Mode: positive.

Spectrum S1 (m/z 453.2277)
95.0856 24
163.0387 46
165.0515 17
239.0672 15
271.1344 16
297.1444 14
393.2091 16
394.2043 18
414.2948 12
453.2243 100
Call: Composition C25H34NaO6+; not identified further. Another ion of the same compound would help confirm this. Retention 9.4 min.

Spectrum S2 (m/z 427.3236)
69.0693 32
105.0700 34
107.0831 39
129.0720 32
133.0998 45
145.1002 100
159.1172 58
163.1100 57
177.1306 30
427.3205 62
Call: Ion formula probably C28H43O3+. Retention 9.6 min.
Peak formulas, by exact mass: 69.0693 C5H9+ | 105.0700 C8H9+ | 133.0998 C10H13+ | 145.1002 C11H13+ | 159.1172 C12H15+ | 427.3205 precursor

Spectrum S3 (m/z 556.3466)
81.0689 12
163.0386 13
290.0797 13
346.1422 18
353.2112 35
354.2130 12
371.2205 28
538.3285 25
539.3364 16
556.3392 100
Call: Neutral losses: H2O to 538.3285. Retention 10.0 min.

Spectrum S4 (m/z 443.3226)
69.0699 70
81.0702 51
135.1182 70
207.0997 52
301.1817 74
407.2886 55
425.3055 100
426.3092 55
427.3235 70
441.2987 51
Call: Ion formula probably C28H43O4+. This scan alone may not settle the call. Retention 10.0 min.

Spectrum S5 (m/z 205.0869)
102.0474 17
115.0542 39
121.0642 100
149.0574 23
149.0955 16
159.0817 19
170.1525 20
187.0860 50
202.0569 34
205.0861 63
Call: C12H13O3+; most likely C12H12O3 as [M+H]+. No structure assigned. Retention 10.0 min.

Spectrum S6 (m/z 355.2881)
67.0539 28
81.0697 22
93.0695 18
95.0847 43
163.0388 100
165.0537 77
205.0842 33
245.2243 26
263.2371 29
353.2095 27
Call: Composition C21H39O4+; not identified further. Retention 10.2 min.

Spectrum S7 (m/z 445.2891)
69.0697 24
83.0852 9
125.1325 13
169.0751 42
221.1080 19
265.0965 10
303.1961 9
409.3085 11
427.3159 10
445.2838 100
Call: Neutral losses: HCl to 409.3085. Small ions: 125.1325 C9H17+, 83.0852 C6H11+, 69.0697 C5H9+. Ranked ion formulas (unconfirmed): C29H37N2O2+ (score 0.22, explains 70%). Retention 10.3 min.

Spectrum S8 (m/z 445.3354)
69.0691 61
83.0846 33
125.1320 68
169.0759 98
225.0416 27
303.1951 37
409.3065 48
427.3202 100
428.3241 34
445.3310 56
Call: C28H45O4+; most likely C28H44O4 as [M+H]+. No structure assigned. Retention 10.4 min.
Candidates for C28H44O4 [M+H]+, with the chance of each: 3beta,5alpha,9alpha-trihydroxyergosta-7,22-dien-6-one, CC(C)C(C)C=CC(C)C1CCC2C3=CC(=O)C4(O)CC(O)CCC4(C)C3(O)CCC21C, p=19% | CC(C)C(C)C=CC(C)C1CCC2C1(C)CCC1C23OOC2(CC(O)CCC12C)C1OC13, p=9% | CC(C)C(C)C=CC(C)C1CCC2C1(C)CCC1C23OOC2(C=C3O)CC(O)CCC12C, p=4% | CC(C)C(C)C=CC(C)C1CCC2C3(CCC12C)CC(=O)C1(O)CC(O)CCC1(C)C3=O, p=3% | something else, p=65%
Peak formulas, by exact mass: 69.0691 C5H9+ | 83.0846 C6H11+ | 125.1320 C9H17+ | 303.1951 C19H27O3+ | 409.3065 C28H41O2+ (2 H2O lost) | 427.3202 C28H43O3+ (H2O lost) | 445.3310 precursor

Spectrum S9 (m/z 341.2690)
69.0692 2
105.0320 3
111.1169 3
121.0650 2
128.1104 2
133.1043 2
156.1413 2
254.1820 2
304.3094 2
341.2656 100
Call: Composition C18H38NaO4+; not identified further. Another ion of the same compound would help confirm this. Retention 10.4 min.

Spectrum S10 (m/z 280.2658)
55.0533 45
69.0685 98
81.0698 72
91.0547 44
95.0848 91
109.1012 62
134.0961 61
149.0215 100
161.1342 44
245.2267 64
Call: Composition C18H34NO+; not identified further. Retention 10.5 min.
Peak formulas, by exact mass: 55.0533 C4H7+ | 81.0698 C6H9+ | 91.0547 C7H7+ | 95.0848 C7H11+ | 109.1012 C8H13+ | 134.0961 C9H12N+ | 245.2267 C18H29+ (H2O + NH3 lost)

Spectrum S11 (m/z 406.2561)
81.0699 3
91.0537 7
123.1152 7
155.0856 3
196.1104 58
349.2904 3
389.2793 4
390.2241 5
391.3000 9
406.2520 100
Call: [M+H]+ of C30H31N, probably diAMS, CC(C)(c1ccccc1)c1ccc(Nc2ccc(C(C)(C)c3ccccc3)cc2)cc1. Retention 10.5 min.
Candidates for C30H31N [M+H]+, with the chance of each: diAMS, CC(C)(c1ccccc1)c1ccc(Nc2ccc(C(C)(C)c3ccccc3)cc2)cc1, p=75% | CC(C)c1ccc(-c2ccc(Nc3ccc(-c4ccc(C(C)C)cc4)cc3)cc2)cc1, p=4% | something else, p=21%
Peak formulas, by exact mass: 81.0699 C6H9+ | 91.0537 C7H7+ | 155.0856 C12H11+ | 196.1104 C14H14N+ | 406.2520 precursor

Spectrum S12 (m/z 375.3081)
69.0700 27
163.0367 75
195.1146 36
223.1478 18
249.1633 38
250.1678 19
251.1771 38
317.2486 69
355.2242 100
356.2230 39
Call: Composition C28H39+; not identified further. This scan alone may not settle the call. Some main peaks are unassigned, so the spectrum may be mixed. Retention 10.6 min.

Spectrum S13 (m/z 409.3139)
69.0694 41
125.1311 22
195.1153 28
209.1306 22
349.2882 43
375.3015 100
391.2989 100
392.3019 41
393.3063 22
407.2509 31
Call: Ion formula probably C28H41O2+. Retention 10.6 min.

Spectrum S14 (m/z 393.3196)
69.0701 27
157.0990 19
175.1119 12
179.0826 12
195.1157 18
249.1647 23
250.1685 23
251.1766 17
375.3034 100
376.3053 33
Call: C28H41O+; most likely C28H40O as [M+H]+. No structure assigned. Retention 10.6 min.
Peak formulas, by exact mass: 69.0701 C5H9+ | 175.1119 C12H15O+ | 195.1157 C15H15+ | 249.1647 C19H21+ | 375.3034 C28H39+ (H2O lost)

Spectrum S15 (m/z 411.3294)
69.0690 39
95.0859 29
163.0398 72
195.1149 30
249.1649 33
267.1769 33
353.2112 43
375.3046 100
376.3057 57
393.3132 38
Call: Composition C28H43O2+; not identified further. Some main peaks are unassigned, so the spectrum may be mixed. Retention 10.7 min.

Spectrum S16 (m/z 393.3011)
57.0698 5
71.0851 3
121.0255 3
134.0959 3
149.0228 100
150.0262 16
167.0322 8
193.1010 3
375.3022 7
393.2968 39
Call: C22H42NaO4+; most likely C22H42O4 as [M+Na]+. No structure assigned. Retention 11.0 min.

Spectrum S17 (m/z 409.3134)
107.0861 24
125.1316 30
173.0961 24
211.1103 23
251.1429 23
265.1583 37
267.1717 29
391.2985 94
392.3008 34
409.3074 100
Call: Ion formula probably C28H41O2+. Retention 11.1 min.
Peak formulas, by exact mass: 107.0861 C8H11+ | 125.1316 C9H17+ | 173.0961 C12H13O+ | 211.1103 C15H15O+ | 251.1429 C18H19O+ | 265.1583 C19H21O+ | 391.2985 C28H39O+ (H2O lost) | 409.3074 precursor

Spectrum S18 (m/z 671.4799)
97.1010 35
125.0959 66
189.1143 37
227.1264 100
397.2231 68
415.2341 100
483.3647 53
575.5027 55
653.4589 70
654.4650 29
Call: Ion formula probably C37H67O10+. Retention 11.1 min.
Peak formulas, by exact mass: 97.1010 C7H13+ | 125.0959 C8H13O+ | 227.1264 C12H19O4+ | 397.2231 C21H33O7+ | 415.2341 C21H35O8+ | 483.3647 C28H51O6+ | 653.4589 C37H65O9+ (H2O lost)

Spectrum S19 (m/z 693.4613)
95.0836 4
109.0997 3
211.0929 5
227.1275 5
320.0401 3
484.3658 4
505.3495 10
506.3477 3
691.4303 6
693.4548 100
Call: Composition C37H66NaO10+; not identified further. Another ion of the same compound would help confirm this. Retention 11.1 min.

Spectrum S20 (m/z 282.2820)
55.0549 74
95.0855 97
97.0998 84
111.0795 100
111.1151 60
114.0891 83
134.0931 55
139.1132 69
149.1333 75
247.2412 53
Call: A weak lead: FA 18:1 amide, C18H35NO, [M+H]+. Retention 11.2 min.

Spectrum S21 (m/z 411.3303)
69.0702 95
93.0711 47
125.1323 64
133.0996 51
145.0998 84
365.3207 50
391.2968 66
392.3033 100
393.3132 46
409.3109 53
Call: Composition C28H43O2+; not identified further. This scan alone may not settle the call. Retention 11.2 min.

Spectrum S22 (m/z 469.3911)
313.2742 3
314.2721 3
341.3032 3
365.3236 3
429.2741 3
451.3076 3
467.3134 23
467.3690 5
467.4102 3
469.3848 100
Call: Unassigned. Retention 11.2 min.

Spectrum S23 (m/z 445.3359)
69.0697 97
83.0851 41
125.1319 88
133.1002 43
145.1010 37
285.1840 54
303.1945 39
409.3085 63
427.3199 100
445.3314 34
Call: C28H45O4+; most likely C28H44O4 as [M+H]+. No structure assigned. Retention 11.3 min.
Candidates for C28H44O4 [M+H]+, with the chance of each: 3beta,5alpha,9alpha-trihydroxyergosta-7,22-dien-6-one, CC(C)C(C)C=CC(C)C1CCC2C3=CC(=O)C4(O)CC(O)CCC4(C)C3(O)CCC21C, p=33% | CC(C)C(C)C=CC(C)C1CCC2C3(CCC12C)CC(=O)C1(O)CC(O)CCC1(C)C3=O, p=8% | CC(C)C(C)C=CC(C)C1CCC2C1(C)CCC1C23OOC2(C=C3O)CC(O)CCC12C, p=7% | 5,9-Epidioxy-3-hydroxyergost-7-en-6-one, CC(C)C(C)CCC(C)C1CCC2C3=CC(=O)C45CC(O)CCC4(C)C3(CCC21C)OO5, p=3% | something else, p=49%
Peak formulas, by exact mass: 69.0697 C5H9+ | 83.0851 C6H11+ | 125.1319 C9H17+ | 133.1002 C10H13+ | 145.1010 C11H13+ | 285.1840 C19H25O2+ | 303.1945 C19H27O3+ | 409.3085 C28H41O2+ (2 H2O lost) | 427.3199 C28H43O3+ (H2O lost) | 445.3314 precursor

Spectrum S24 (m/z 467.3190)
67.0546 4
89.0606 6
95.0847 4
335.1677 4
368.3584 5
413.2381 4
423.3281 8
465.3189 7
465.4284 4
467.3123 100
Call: Composition C28H44NaO4+; not identified further. Another ion of the same compound would help confirm this. Retention 11.3 min.

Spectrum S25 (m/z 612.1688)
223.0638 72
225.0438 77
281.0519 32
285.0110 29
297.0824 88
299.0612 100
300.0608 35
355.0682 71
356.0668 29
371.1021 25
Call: Unassigned. Retention 11.3 min.

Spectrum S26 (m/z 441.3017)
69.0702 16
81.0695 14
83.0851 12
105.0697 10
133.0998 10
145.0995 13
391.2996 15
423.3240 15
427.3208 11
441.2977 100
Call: C26H42NaO4+; most likely C26H42O4 as [M+Na]+. No structure assigned. Likely class: Benzene and substituted derivatives. Another ion of the same compound would help confirm this. Retention 11.3 min.
Peak formulas, by exact mass: 69.0702 C5H9+ | 81.0695 C6H9+ | 83.0851 C6H11+ | 105.0697 C8H9+ | 133.0998 C10H13+ | 441.2977 precursor

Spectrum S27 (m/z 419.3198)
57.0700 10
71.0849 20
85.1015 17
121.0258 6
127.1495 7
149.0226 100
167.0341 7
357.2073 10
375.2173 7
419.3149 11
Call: Likely Diisononyl phthalate, CC(C)CCCCCCOC(=O)c1ccccc1C(=O)OCCCCCCC(C)C or a close isomer (C26H42O4, [M+H]+). Likely class: Benzene and substituted derivatives. Retention 11.4 min.
Candidates for C26H42O4 [M+H]+, with the chance of each: Diisononyl phthalate, CC(C)CCCCCCOC(=O)c1ccccc1C(=O)OCCCCCCC(C)C, p=72% | Bis(3,5,5-trimethylhexyl) phthalate, CC(CCOC(=O)c1ccccc1C(=O)OCCC(C)CC(C)(C)C)CC(C)(C)C, p=8% | something else, p=20%
Peak formulas, by exact mass: 57.0700 C4H9+ | 71.0849 C5H11+ | 85.1015 C6H13+ | 149.0226 C8H5O3+ | 167.0341 C8H7O4+ | 419.3149 precursor

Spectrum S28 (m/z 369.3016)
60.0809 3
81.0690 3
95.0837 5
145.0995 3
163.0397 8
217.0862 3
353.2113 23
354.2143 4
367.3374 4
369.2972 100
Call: Ion formula probably C22H41O4+. The call may need more than this one scan. Retention 11.4 min.

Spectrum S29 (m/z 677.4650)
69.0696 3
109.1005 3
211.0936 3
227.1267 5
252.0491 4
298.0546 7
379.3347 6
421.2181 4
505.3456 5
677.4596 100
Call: Composition C37H66NaO9+; not identified further. Likely class: Glycerolipids. This scan alone may not settle the call. Retention 11.4 min.
Peak formulas, by exact mass: 69.0696 C5H9+ | 109.1005 C8H13+ | 211.0936 C9H16NaO4+ | 227.1267 C12H19O4+ | 421.2181 C21H34NaO7+ | 505.3456 C28H50NaO6+ | 677.4596 precursor

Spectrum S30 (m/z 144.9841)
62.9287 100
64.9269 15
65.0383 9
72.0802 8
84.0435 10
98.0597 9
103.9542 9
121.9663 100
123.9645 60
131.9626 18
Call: Likely inorganic or metal-containing ion. Retention 11.4 min.

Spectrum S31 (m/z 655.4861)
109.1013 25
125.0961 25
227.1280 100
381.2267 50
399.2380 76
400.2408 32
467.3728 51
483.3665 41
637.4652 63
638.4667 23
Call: Ion formula probably C37H67O9+. Retention 11.4 min.
Peak formulas, by exact mass: 109.1013 C8H13+ | 125.0961 C8H13O+ | 227.1280 C12H19O4+ | 381.2267 C21H33O6+ | 399.2380 C21H35O7+ | 467.3728 C28H51O5+ | 483.3665 C28H51O6+ | 637.4652 C37H65O8+ (H2O lost)

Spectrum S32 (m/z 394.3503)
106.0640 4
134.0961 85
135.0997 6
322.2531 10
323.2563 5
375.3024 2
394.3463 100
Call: Tentatively DODPA, CC(C)(C)CC(C)(C)c1ccc(Nc2ccc(C(C)(C)CC(C)(C)C)cc2)cc1 (C28H43N, [M+H]+). Likely class: Benzene and substituted derivatives. Retention 11.5 min.
Candidates for C28H43N [M+H]+, with the chance of each: DODPA, CC(C)(C)CC(C)(C)c1ccc(Nc2ccc(C(C)(C)CC(C)(C)C)cc2)cc1, p=70% | CCCCCC(C)(C)c1ccc(Nc2ccc(C(C)(C)CCCCC)cc2)cc1, p=12% | CCC(C)(C)C(C)(C)c1ccc(Nc2ccc(C(C)(C)C(C)(C)CC)cc2)cc1, p=4% | something else, p=14%
Peak formulas, by exact mass: 106.0640 C7H8N+ | 134.0961 C9H12N+ | 322.2531 C23H32N+ (C5H12 lost) | 394.3463 precursor

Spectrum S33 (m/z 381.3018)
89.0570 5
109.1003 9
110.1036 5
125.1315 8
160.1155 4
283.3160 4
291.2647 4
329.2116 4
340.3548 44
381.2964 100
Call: Composition C21H42NaO4+; not identified further. Another ion of the same compound would help confirm this. Retention 11.5 min.

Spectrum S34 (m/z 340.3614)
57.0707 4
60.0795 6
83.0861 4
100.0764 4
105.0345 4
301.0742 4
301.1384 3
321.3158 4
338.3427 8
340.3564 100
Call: Ion formula probably C22H46NO+. The call may need more than this one scan. Retention 11.5 min.

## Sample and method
Organism or sample type: Stachybotrys
Acquired on: Xevo G2 Q-Tof
Study: Stachybotrys at
Tags: spirolactans
